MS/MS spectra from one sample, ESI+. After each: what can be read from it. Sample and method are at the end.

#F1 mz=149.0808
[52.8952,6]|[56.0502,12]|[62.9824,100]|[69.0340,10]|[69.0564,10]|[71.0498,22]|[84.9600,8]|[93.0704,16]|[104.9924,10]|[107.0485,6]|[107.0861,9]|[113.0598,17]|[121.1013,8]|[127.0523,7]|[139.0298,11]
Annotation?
C6H13O4+; most likely C6H12O4 as [M+H]+. No structure assigned. RT = 120 s

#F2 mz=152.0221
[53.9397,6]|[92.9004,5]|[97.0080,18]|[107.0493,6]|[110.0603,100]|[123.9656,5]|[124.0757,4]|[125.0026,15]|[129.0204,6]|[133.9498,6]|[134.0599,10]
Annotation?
Ion formula probably C4H7KN3O+. Another ion of the same compound would help confirm this. Some main peaks are unassigned, so the spectrum may be mixed. RT = 134 s

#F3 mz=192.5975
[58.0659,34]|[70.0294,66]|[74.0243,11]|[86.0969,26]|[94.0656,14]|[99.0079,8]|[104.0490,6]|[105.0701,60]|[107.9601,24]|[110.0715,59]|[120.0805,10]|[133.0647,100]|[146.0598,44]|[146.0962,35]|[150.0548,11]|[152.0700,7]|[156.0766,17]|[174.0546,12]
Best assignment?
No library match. Formula: undetermined. RT = 280 s

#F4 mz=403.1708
[108.0446,27] <C6H6NO+>|[182.0810,97] <C9H12NO3+>|[403.1702,100] <C17H27N2O9+ precursor>
Annotation?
C17H27N2O9+; most likely C17H23NO9 as [M+NH4]+. No structure assigned. Estimated probability 0.82. RT = 283 s.
Chance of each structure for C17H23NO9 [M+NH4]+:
  12% CCOC(=O)C1OC(Oc2ccc(NC(C)=O)cc2OC)C(O)C(O)C1O (in silico)
  88% other

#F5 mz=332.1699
[55.0551,3] <C4H7+>|[60.0815,9] <C3H10N+>|[69.0342,12] <C4H5O+>|[85.0289,28] <C4H5O2+>|[107.0493,2] <C7H7O+>|[111.0442,29] <C6H7O2+>|[121.0646,3] <C8H9O+>|[129.0545,28] <C6H9O3+>|[135.0438,3] <C8H7O2+>|[141.0183,1] <C6H5O4+>|[144.1019,5] <C7H14NO2+>|[153.0544,2] <C8H9O3+>|[171.0649,4] <C8H11O4+>|[213.0753,30] <C10H13O5+>|[255.0859,6] <C12H15O6+ (C3H11NO lost)>|[323.0328,1]|[332.1696,100] <C15H26NO7+ precursor>
Identity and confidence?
Probably CAR 8:2;O3, C15H25NO7, as [M+H]+. Estimated probability 0.73. RT = 284 s

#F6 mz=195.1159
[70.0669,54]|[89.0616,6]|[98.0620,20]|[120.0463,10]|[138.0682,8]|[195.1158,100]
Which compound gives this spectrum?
Ion formula probably C7H19N2O2S+. Another ion of the same compound would help confirm this. RT = 290 s

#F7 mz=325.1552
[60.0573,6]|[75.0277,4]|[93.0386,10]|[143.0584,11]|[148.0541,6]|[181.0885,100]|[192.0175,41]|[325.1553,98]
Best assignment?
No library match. Tentative formulas, best first: C16H22FN2O4+ 0.76. If right, neutral C16H21FN2O4, [M+H]+. RT = 292 s

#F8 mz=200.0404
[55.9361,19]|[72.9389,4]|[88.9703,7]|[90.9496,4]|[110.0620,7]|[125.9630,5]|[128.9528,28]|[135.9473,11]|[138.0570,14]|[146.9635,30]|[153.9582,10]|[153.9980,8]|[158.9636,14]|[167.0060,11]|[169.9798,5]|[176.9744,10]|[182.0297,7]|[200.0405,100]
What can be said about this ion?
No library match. Formula: undetermined. Precursor loses H2O to 182.0297, C2H6O to 153.9980. RT = 337 s

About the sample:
Organism: Homo sapiens
Study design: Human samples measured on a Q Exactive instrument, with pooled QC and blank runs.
Method: Q Exactive
Data set: data grenoble-08-06-2020-blabla
Tags: chu
